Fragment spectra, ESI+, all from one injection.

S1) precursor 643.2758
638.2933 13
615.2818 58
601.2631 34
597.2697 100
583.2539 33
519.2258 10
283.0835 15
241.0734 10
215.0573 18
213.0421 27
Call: Ranked ion formulas (unconfirmed): C32H43N4O8S+ (score 0.10, explains 92%). Precursor loses CO to 615.2818, CH2O2 to 597.2697, C2H4O2 to 583.2539. It comes off at 260 s.

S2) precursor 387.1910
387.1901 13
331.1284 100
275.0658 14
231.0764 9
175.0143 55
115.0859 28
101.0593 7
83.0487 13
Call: Ion formula probably C21H27N2O5+. This scan alone may not settle the call. It comes off at 279 s.

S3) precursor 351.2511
351.2503 49 C21H35O4+ precursor
259.2040 100 C18H27O+ (loss of C3H8O3)
161.1316 34 C12H17+
147.1157 52 C11H15+
135.1159 40 C10H15+
133.1002 44 C10H13+
121.1003 42 C9H13+
119.0847 41 C9H11+
107.0847 38 C8H11+
93.0693 45 C7H9+
Call: C21H35O4+; most likely C21H34O4 as [M+H]+. No structure assigned. It comes off at 284 s.

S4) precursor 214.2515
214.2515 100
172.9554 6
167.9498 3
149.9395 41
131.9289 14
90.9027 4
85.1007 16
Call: Ion formula probably C14H32N+. It comes off at 290 s.

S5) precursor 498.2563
498.2557 24 C23H42NNaO7P+ precursor
455.2140 100 C21H37NaO7P+ (loss of C2H5N)
437.2037 27 C21H35NaO6P+ (loss of C2H7NO)
375.2469 5 C21H36NaO4+
357.2372 5 C21H34NaO3+
335.2560 17 C21H35O3+
195.0015 13 C3H9NaO6P+
176.9915 5 C3H7NaO5P+
145.9969 4 C2H6NNaO3P+
120.9653 14
Call: Tentatively the lipid LPE 18:3 (C23H42NO7P, [M+Na]+). It comes off at 294 s.

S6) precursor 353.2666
261.2195 100 C18H29O+ (loss of C3H8O3)
243.2084 40 C18H27+
149.1319 26 C11H17+
135.1158 32 C10H15+
121.1003 35 C9H13+
109.1003 35 C8H13+
107.0847 37 C8H11+
95.0849 53 C7H11+
93.0693 44 C7H9+
81.0695 66 C6H9+
Call: Tentatively the lipid MG 18:3 (C21H36O4, [M+H]+). It comes off at 295 s.

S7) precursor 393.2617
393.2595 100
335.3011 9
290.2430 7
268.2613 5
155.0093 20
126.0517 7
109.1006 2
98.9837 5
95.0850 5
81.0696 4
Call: Fragments with one fitting formula: 109.1006 C8H13+, 95.0850 C7H11+, 81.0696 C6H9+. It comes off at 296 s.

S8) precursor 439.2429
439.2429 64 C25H36NaO5+ precursor
347.2556 4
333.2014 100 C18H30NaO4+
315.1901 13 C18H28NaO3+
107.0486 6 C7H7O+
95.0850 3
Call: C25H36NaO5+; most likely C25H36O5 as [M+Na]+. No structure assigned. It comes off at 300 s.
Ranked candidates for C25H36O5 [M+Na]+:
manoalide, CC(=CCCC1=CCC(C2=CC(=O)OC2O)OC1O)CCC1=C(C)CCCC1(C)C, p=0.33
CC(=CCCC(C=O)=CCC(O)C1=CC(=O)OC1O)CCC1=C(C)CCCC1(C)C, p=0.05
something else, p=0.62

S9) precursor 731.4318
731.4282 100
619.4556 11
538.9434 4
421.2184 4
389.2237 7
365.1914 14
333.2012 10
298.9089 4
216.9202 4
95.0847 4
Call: Fragments with one fitting formula: 95.0847 C7H11+. It comes off at 302 s.

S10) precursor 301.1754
301.1761 100 C17H26NaO3+ precursor
240.2301 3
236.8760 4
187.1099 17 C13H15O+
120.9935 3
95.0852 4 C7H11+
Call: Ion formula probably C17H26NaO3+. It comes off at 302 s.
Ranked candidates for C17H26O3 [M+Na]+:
Panowamycin B, Cc1ccc2c(c1)C(CCO)OC(C(C)C(C)O)C2C, p=0.12
something else, p=0.88

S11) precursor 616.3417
532.3000 27 C26H47NO8P+ (loss of CH8O4)
514.2899 21 C26H45NO7P+
313.2716 100 C19H37O3+
220.0353 10 C7H11NO5P+
188.0906 25 C8H14NO4+
170.0802 6 C8H12NO3+
152.0698 12 C8H10NO2+
140.0695 12 C7H10NO2+
122.0592 18 C7H8NO+
106.0647 5 C7H8N+
Call: C27H55NO12P+; most likely C27H54NO12P as [M+H]+. No structure assigned. Likely class: Glycerophospholipids. It comes off at 304 s.
Ranked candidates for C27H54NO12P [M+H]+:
CCCCCCCCCCCCCCCC(=O)OCC(O)COP(=O)(O)OCCNCC1(O)OCC(O)C(O)C1O, p=0.41
CCCCCCCCCCCCCCCC(=O)OC(CO)COP(=O)(O)OCCNCC1(O)OCC(O)C(O)C1O, p=0.13
something else, p=0.46

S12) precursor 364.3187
364.3185 100 C23H42NO2+ precursor
305.2456 89 C20H33O2+ (loss of C3H9N)
135.1157 9 C10H15+
121.1004 14 C9H13+
109.1005 11 C8H13+
107.0848 16 C8H11+
95.0848 20 C7H11+
93.0693 27 C7H9+
81.0695 30 C6H9+
79.0538 8 C6H7+
Call: C23H42NO2+; most likely C23H42NO2 as [M]+. No structure assigned. Likely class: Organonitrogen compounds. It comes off at 305 s.

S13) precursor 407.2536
169.0249 100 C4H10O5P+
112.9990 48 CH6O4P+
95.0849 4
Call: C20H40O6P+; most likely C20H39O6P as [M+H]+. No structure assigned. Likely class: Glycerophospholipids. It comes off at 305 s.
Ranked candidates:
CCCCCCCCCCCCCCCC(=O)OCC1COP(=O)(OC)O1 as [M+H]+ (in silico), p=0.16
CCCCCCCCCCCCCCCC(=O)OCC(O)COP(=O)(O)OC as [M+H-H2O]+, p=0.09
something else, p=0.75

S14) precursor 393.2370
239.2348 6 C16H31O+
155.0093 100 C3H8O5P+
123.1162 4 C9H15+
109.1005 10 C8H13+
98.9834 26 H4O4P+
97.1008 5 C7H13+
95.0849 19 C7H11+
85.1006 10 C6H13+
83.0851 11 C6H11+
81.0696 13 C6H9+
Call: Composition C19H38O6P+; not identified further. It comes off at 306 s.

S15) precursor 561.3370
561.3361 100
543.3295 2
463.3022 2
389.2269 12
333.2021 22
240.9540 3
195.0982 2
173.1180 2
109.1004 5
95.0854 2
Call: Fragments with one fitting formula: 109.1004 C8H13+, 95.0854 C7H11+. It comes off at 308 s.

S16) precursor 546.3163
399.2652 24 C21H39N2O3S+
342.2435 14 C19H36NO2S+
314.2490 20 C18H36NOS+
179.0471 20
162.0210 18 C5H8NO3S+
144.0101 7 C5H6NO2S+
142.0312 7 C6H8NOS+
130.0491 13 C5H8NO3+
116.0157 7 C4H6NOS+
76.0213 100 C2H6NS+
Call: Likely CCCCCCCCCCCCCCCC(=O)NC(CCC(=O)NC(CS)C(=O)NCC(=O)O)C(=O)O or a close isomer (C26H47N3O7S, [M+H]+). It comes off at 311 s.
Ranked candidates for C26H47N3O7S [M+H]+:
CCCCCCCCCCCCCCCC(=O)NC(CCC(=O)NC(CS)C(=O)NCC(=O)O)C(=O)O, p=0.10
something else, p=0.90

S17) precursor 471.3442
471.3440 45 C30H47O4+ precursor
453.3326 4 C30H45O3+ (loss of H2O)
425.3385 4 C29H45O2+ (loss of CH2O2)
235.1678 100 C15H23O2+
189.1625 20 C14H21+
147.1158 8 C11H15+
133.1003 8 C10H13+
119.0847 6 C9H11+
105.0691 4
95.0849 5 C7H11+
Call: [M+H]+ of C30H46O4, probably enoxolone, CC1(C(=O)O)CCC2(C)CCC3(C)C(=CC(=O)C4C5(C)CCC(O)C(C)(C)C5CCC43C)C2C1. Likely class: Prenol lipids. It comes off at 318 s.
Ranked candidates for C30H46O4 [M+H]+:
enoxolone, CC1(C(=O)O)CCC2(C)CCC3(C)C(=CC(=O)C4C5(C)CCC(O)C(C)(C)C5CCC43C)C2C1, p=0.72
Obtusilin, CC1CCC2(C(=O)O)CCC3(C)C(=CC(=O)C4C5(C)CCC(O)C(C)(C)C5CCC43C)C2C1C, p=0.09
CC1(C)CCC2(C(=O)O)CCC3(C)C(=CC(=O)C4C5(C)CCC(O)C(C)(C)C5CCC43C)C2C1, p=0.05
Koetjapic acid, C=C(C)C1CCC2(C)C(CC=C3C4CC(C)(C(=O)O)CCC4(C)CCC32C)C1(C)CCC(=O)O, p=0.04
something else, p=0.10

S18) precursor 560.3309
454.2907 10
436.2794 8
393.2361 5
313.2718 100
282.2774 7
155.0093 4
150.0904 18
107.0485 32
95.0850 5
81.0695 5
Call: Ranked ion formulas (unconfirmed): C28H51NO8P+ (score 0.69, explains 94%); C33H47NNaO5+ (score 0.08, explains 94%). The first would be C28H50NO8P as [M+H]+. Assuming C28H51NO8P+: assigned ions: 436.2794 C21H43NO6P+, 393.2361 C19H38O6P+, 313.2718 C19H37O3+, 282.2774 C18H36NO+, 155.0093 C3H8O5P+, 150.0904 C9H12NO+, 107.0485 C7H7O+, 95.0850 C7H11+, 81.0695 C6H9+. It comes off at 318 s.

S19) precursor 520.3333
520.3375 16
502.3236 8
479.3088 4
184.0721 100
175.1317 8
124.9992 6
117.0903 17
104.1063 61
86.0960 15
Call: Ranked ion formulas (unconfirmed): C24H52NNaO7P+ (score 0.15, explains 93%). Fragments with one fitting formula: 117.0903 C6H13O2+, 104.1063 C5H14NO+, 86.0960 C5H12N+. Often a marker: 104.1063 (choline); isomers are possible. It comes off at 319 s.

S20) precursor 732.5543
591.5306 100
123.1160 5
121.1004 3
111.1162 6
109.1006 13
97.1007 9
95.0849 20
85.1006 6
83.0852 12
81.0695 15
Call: Ranked ion formulas (unconfirmed): C40H78NO10+ (score 0.19, explains 97%); C47H74NO5+ (score 0.11, explains 97%). Fragments with one fitting formula: 111.1162 C8H15+, 109.1006 C8H13+, 97.1007 C7H13+, 95.0849 C7H11+, 85.1006 C6H13+, 83.0852 C6H11+, 81.0695 C6H9+. It comes off at 321 s.

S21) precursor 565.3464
467.3703 100 C28H51O5+ (loss of H3PO4)
310.3088 7
229.1421 9 C12H21O4+
173.1159 18 C9H17O3+
155.0094 11 C3H8O5P+
109.1005 63 C8H13+
95.0850 19 C7H11+
85.1007 8 C6H13+
83.0851 8 C6H11+
81.0695 11 C6H9+
Call: Probably PA 25:1;O, C28H53O9P, as [M+H]+. It comes off at 322 s.

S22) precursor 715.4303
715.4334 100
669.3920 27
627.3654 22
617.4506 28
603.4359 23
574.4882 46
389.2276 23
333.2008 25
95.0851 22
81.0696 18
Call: Fragments with one fitting formula: 95.0851 C7H11+, 81.0696 C6H9+. It comes off at 322 s.

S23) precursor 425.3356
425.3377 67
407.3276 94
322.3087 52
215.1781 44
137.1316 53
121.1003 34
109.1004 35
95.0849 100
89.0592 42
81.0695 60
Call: Fragments with one fitting formula: 137.1316 C10H17+, 121.1003 C9H13+, 109.1004 C8H13+, 95.0849 C7H11+, 89.0592 C4H9O2+, 81.0695 C6H9+. Often a marker: 89.0592 (polyethylene glycol unit); isomers are possible. It comes off at 324 s.

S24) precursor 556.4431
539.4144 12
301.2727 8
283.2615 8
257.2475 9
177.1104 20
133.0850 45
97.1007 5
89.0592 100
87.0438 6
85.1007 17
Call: Fragments with one fitting formula: 133.0850 C6H13O3+, 97.1007 C7H13+, 89.0592 C4H9O2+, 87.0438 C4H7O2+, 85.1007 C6H13+. Often a marker: 133.0850 (polyethylene glycol unit), 89.0592 (polyethylene glycol unit); isomers are possible. It comes off at 324 s.

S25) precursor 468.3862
451.3619 17 C24H51O7+ (loss of NH3)
314.2763 15
283.1727 17 C12H27O7+
177.1110 20
155.0097 13
133.0851 53
110.1041 13
109.1004 26 C8H13+
89.0592 100
85.1009 17 C6H13+
Call: C24H54NO7+; most likely C24H50O7 as [M+NH4]+. No structure assigned. Likely class: Organooxygen compounds. It comes off at 325 s.
Ranked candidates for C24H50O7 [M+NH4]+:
Hexaethylene glycol monododecyl ether, CCCCCCCCCCCCOCCOCCOCCOCCOCCOCCO, p=0.38
CCCCCCCCCCC(C)OCCOCCOCCOCCOCCOCCO (in silico), p=0.05
something else, p=0.57

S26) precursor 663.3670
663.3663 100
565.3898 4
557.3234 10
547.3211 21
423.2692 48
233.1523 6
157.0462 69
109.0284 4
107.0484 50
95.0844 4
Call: Ranked ion formulas (unconfirmed): C34H56NaO11+ (score 0.47, explains 90%). Fragments with one fitting formula: 109.0284 C6H5O2+, 107.0484 C7H7O+, 95.0844 C7H11+. It comes off at 326 s.

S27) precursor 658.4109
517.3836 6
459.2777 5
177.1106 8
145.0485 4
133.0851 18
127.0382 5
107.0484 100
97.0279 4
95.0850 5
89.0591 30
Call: Ranked ion formulas (unconfirmed): C34H60NO11+ (score 0.53, explains 89%). The first would be C34H56O11 as [M+NH4]+. Assuming C34H60NO11+: peaks explained: 517.3836 C32H53O5+, 459.2777 C20H43O11+, 177.1106 C8H17O4+, 133.0851 C6H13O3+, 127.0382 C6H7O3+, 107.0484 C7H7O+, 95.0850 C7H11+, 89.0591 C4H9O2+. It comes off at 326 s.

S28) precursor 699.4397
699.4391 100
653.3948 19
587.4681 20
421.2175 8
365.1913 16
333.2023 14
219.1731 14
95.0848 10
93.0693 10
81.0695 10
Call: Fragments with one fitting formula: 95.0848 C7H11+, 93.0693 C7H9+, 81.0695 C6H9+. It comes off at 330 s.

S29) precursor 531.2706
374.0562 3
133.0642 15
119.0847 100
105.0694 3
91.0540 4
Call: Ranked ion formulas (unconfirmed): C33H39O6+ (score 0.68, explains 75%); C25H43N2O8S+ (score 0.11, explains 75%). Assuming C33H39O6+: main product ions: 133.0642 C9H9O+, 119.0847 C9H11+, 91.0540 C7H7+. It comes off at 333 s.

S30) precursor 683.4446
683.4445 100 C39H64NaO8+ precursor
665.4333 10 C39H62NaO7+ (loss of H2O)
637.4034 67 C37H58NaO7+ (loss of C2H6O)
389.2286 8
373.2333 10
349.1964 7 C18H30NaO5+
343.1858 6 C19H28NaO4+
333.2007 13 C18H30NaO4+
317.2068 12 C18H30NaO3+
287.1603 8 C16H24NaO3+
Call: Ion formula probably C39H64NaO8+. It comes off at 335 s.

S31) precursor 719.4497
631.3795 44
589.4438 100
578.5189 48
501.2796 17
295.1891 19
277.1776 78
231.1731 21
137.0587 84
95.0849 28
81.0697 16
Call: Fragments with one fitting formula: 95.0849 C7H11+, 81.0697 C6H9+. It comes off at 335 s.

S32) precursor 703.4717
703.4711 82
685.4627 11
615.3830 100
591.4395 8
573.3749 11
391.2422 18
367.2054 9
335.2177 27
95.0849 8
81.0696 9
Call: Precursor loses H2O to 685.4627. Fragments with one fitting formula: 95.0849 C7H11+, 81.0696 C6H9+. It comes off at 335 s.

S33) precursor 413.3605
413.3608 100 C25H49O4+ precursor
395.3493 21 C25H47O3+ (loss of H2O)
135.1159 15 C10H15+
121.1004 17 C9H13+
109.1006 18 C8H13+
97.1006 33 C7H13+
95.0850 25 C7H11+
85.1007 19 C6H13+
83.0851 37 C6H11+
81.0695 23 C6H9+
Call: Probably MG 22:1, C25H48O4, as [M+H]+. It comes off at 335 s.

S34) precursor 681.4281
681.4254 83 C39H62NaO8+ precursor
663.4235 13
635.3877 100 C37H56NaO7+ (loss of C2H6O)
595.3530 6
371.2166 21 C21H32NaO4+
347.1807 10 C18H28NaO5+
333.2005 6 C18H30NaO4+
315.1909 37 C18H28NaO3+
93.0691 7 C7H9+
81.0694 6 C6H9+
Call: Ion formula probably C39H62NaO8+. It comes off at 337 s.

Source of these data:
Organism or sample type: Cucumis melo
Instrument: Q Exactive
Preparation in this study: Radicles extracted with methanol; C18 UHPLC (Kinetex 50x2 mm) with water/acetonitrile + 0.1% formic acid gradient; Q-Exactive positive-mode data-dependent MS/MS.
Treatment: TasA
Material: seed radicle
Study: Bacterized roots 3 (missing samples)
